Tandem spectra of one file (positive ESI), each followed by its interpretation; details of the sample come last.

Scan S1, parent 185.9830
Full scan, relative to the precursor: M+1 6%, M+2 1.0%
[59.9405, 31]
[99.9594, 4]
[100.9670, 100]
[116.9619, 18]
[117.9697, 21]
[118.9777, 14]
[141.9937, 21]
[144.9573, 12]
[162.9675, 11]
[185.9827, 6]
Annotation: Likely inorganic or metal-containing ion. RT 1000 s. CE 50.

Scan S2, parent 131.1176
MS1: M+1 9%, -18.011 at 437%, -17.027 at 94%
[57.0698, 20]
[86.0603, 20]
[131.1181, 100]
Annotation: Likely formula C6H14N2O ([M+H]+, ion C6H15N2O+). RT 1004 s. CE 50.
Peak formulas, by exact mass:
m/z 57.0698 C4H9+
m/z 86.0603 C4H8NO+
m/z 131.1181 C6H15N2O+ precursor

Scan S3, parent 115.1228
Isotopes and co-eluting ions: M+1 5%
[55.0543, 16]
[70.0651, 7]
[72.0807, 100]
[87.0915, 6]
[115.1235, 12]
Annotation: Likely formula C6H14N2 ([M+H]+, ion C6H15N2+). RT 1001 s. CE 50.
Peak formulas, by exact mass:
m/z 55.0543 C4H7+
m/z 70.0651 C4H8N+
m/z 72.0807 C4H10N+
m/z 87.0915 C4H11N2+
m/z 115.1235 C6H15N2+ precursor
Ranked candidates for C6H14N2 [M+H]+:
2,4,5-trimethylimidazolidine, CC1NC(C)C(C)N1: 0.05
2-methyl-1,3-diazepane, CC1NCCCCN1: 0.04
N'-ethenylbutane-1,4-diamine, C=CNCCCCN: 0.04
2-(aziridin-1-yl)-2-methylpropan-1-amine, CC(C)(CN)N1CC1: 0.03
something else: 0.84

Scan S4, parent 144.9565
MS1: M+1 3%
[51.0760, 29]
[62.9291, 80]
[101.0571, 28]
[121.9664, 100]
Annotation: Likely inorganic or metal-containing ion. RT 1002 s. CE 50.

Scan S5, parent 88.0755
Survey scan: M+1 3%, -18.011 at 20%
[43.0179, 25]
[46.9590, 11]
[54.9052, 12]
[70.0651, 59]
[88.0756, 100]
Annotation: Likely formula C4H9NO ([M+H]+, ion C4H10NO+). RT 1001 s. CE 50.
Peak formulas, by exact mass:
m/z 43.0179 C2H3O+
m/z 70.0651 C4H8N+
m/z 88.0756 C4H10NO+ precursor
Ranked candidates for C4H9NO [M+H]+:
3-aminobut-3-en-2-ol, C=C(N)C(C)O: 0.05
2-(1-Aziridinyl)ethanol, OCCN1CC1: 0.05
(1-methylaziridin-2-yl)methanol, CN1CC1CO: 0.04
something else: 0.86

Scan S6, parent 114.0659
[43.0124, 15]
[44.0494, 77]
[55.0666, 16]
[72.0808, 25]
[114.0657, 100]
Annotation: Best ion formula, uncertain: C4H8N3O+. The spectrum may be mixed. RT 1000 s. CE 50.
Peak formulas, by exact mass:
m/z 44.0494 C2H6N+
m/z 114.0657 C4H8N3O+ precursor
Ranked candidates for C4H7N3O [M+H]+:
Creatinine, CN1CC(=O)NC1=N: 0.26
something else: 0.74

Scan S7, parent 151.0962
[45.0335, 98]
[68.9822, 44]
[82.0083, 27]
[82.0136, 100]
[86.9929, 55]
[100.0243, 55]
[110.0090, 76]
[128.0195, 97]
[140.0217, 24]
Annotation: Composition C6H15O4+; not identified further. Much of the strong signal is not assigned to this ion. The spectrum may be mixed. RT 1002 s. CE 50.

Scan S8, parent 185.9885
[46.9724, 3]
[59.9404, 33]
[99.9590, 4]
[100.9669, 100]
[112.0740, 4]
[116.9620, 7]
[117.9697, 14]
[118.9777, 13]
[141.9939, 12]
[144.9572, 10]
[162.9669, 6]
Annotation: Likely inorganic or metal-containing ion. The spectrum may be mixed. RT 1004 s. CE 50.

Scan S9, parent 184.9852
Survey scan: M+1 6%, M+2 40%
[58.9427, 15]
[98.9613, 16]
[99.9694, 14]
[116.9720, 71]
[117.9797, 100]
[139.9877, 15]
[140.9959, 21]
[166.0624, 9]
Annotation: Likely inorganic or metal-containing ion. RT 1000 s. CE 50.

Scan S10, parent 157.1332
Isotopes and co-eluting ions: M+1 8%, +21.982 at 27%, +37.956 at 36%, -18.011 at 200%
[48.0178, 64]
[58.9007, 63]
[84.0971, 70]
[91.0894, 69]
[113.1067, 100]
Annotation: Best ion formula, uncertain: C8H17N2O+. Much of the strong signal is not assigned to this ion. RT 1004 s. CE 50.

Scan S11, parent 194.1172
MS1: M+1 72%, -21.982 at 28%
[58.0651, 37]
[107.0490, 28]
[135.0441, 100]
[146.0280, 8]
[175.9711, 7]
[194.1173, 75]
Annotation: Neutral losses: C3H9N to 135.0441. RT 1002 s. CE 50.

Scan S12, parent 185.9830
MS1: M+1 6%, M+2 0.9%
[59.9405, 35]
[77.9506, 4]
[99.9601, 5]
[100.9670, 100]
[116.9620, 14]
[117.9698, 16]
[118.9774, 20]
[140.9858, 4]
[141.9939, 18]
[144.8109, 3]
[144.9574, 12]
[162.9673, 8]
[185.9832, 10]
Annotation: Likely inorganic or metal-containing ion. RT 1004 s. CE 50.

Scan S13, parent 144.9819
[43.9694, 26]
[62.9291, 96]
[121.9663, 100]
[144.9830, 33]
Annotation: Likely inorganic or metal-containing ion. A better scan would help confirm this. The spectrum may be mixed. RT 999 s. CE 50.

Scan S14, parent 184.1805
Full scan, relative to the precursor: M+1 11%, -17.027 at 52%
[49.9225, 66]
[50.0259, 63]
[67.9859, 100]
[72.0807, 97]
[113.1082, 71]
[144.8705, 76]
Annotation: Composition C10H22N3+; not identified further. A better scan would help confirm this. Much of the strong signal is not assigned to this ion. RT 999 s. CE 50.

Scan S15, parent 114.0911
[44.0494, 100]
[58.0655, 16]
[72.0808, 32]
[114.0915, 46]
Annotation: Likely formula C6H11NO ([M+H]+, ion C6H12NO+). The spectrum may be mixed. RT 1004 s. CE 50.
Peak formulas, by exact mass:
m/z 44.0494 C2H6N+
m/z 58.0655 C3H8N+
m/z 72.0808 C4H10N+
m/z 114.0915 C6H12NO+ precursor

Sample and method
Instrument: Thermo Orbitrap Exploris 240
Run type: blank
Dataset: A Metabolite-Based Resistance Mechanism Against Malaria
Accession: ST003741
